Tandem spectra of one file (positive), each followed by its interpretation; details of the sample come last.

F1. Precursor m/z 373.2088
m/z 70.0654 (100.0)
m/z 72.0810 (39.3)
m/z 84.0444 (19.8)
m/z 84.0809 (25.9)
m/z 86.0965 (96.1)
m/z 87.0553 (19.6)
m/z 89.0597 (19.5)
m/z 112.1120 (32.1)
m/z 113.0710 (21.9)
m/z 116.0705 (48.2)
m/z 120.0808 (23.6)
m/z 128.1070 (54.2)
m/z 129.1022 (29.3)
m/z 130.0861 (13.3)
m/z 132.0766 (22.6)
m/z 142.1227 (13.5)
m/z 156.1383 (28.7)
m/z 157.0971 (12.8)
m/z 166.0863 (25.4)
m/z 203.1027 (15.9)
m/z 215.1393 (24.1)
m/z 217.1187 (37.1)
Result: Low-mass fragments fit 157.0971 C7H13N2O2+, 156.1383 C9H18NO+, 142.1227 C8H16NO+, 130.0861 C6H12NO2+, 129.1022 C6H13N2O+, 128.1070 C7H14NO+, 120.0808 C8H10N+, 116.0705 C5H10NO2+, 113.0710 C5H9N2O+, 112.1120 C7H14N+, 89.0597 C4H9O2+, 87.0553 C3H7N2O+, 86.0965 C5H12N+, 84.0809 C5H10N+, 84.0444 C4H6NO+, 72.0810 C4H10N+, 70.0654 C4H8N+. Often a marker: 120.0808 (phenylalanine immonium), 89.0597 (polyethylene glycol unit), 86.0965 (leucine or isoleucine immonium); isomers are possible. Ranked ion formulas (unconfirmed): C16H29N4O6+ 0.47; C14H34N2O7P+ 0.18. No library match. RT 0.6 min.

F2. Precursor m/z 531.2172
m/z 70.0654 (4.5) <C4H8N+>
m/z 91.0541 (4.1) <C7H7+>
m/z 97.0283 (5.0) <C5H5O2+>
m/z 116.0705 (5.4) <C5H10NO2+>
m/z 120.0807 (12.2) <C8H10N+>
m/z 126.0549 (13.1) <C6H8NO2+>
m/z 138.0549 (43.6) <C7H8NO2+>
m/z 143.0576 (9.6)
m/z 144.0656 (8.4) <C6H10NO3+>
m/z 166.0862 (9.1) <C9H12NO2+>
m/z 168.0656 (12.7) <C8H10NO3+>
m/z 171.0802 (5.6) <C12H11O+>
m/z 186.0760 (9.4) <C8H12NO4+>
m/z 198.0912 (17.9) <C13H12NO+>
m/z 202.0861 (5.3) <C12H12NO2+>
m/z 204.0866 (14.1) <C8H14NO5+>
m/z 244.0966 (54.2) <C14H14NO3+>
m/z 246.1121 (7.9) <C14H16NO3+>
m/z 264.1224 (8.5) <C14H18NO4+>
m/z 292.1173 (100.0) <C15H18NO5+>
m/z 293.1208 (5.7)
m/z 310.1277 (36.1) <C15H20NO6+>
Result: C23H35N2O12+; most likely C23H34N2O12 as [M+H]+. No structure assigned. RT 0.5 min.

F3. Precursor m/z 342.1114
m/z 70.0654 (23.0) <C4H8N+>
m/z 86.0965 (22.9) <C5H12N+>
m/z 87.0441 (14.7) <C4H7O2+>
m/z 89.0597 (11.8) <C4H9O2+>
m/z 103.1229 (12.3) <C5H15N2+>
m/z 104.0706 (17.3) <C4H10NO2+>
m/z 120.0807 (18.0) <C8H10N+>
m/z 162.9927 (38.5)
m/z 173.0007 (11.5) <C5H5N2O3S+>
m/z 174.0087 (11.6) <C5H6N2O3S+•>
m/z 185.0008 (16.4) <C6H5N2O3S+>
m/z 186.0086 (37.3) <C6H6N2O3S+•>
m/z 198.0086 (14.4) <C7H6N2O3S+•>
m/z 200.0240 (20.9)
m/z 206.0601 (23.6) <C6H12N3O3S+>
m/z 217.0761 (51.9)
m/z 226.0400 (56.2) <C9H10N2O3S+•>
m/z 227.0479 (100.0) <C9H11N2O3S+>
m/z 242.0347 (51.6) <C9H10N2O4S+•>
m/z 259.0372 (12.3) <C9H11N2O5S+ (C5H9N lost)>
m/z 269.0949 (18.4) <C12H17N2O3S+ (C2H3NO2 lost)>
m/z 330.1108 (11.4)
Result: C14H20N3O5S+; most likely C14H19N3O5S as [M+H]+. No structure assigned. RT 0.5 min.

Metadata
Sample origin: Homo sapiens
Acquired on: Q Exactive
Study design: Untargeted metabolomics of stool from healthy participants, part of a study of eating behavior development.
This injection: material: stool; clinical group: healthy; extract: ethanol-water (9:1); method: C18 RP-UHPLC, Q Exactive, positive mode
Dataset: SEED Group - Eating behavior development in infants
Tags: Metabolomics
Accession: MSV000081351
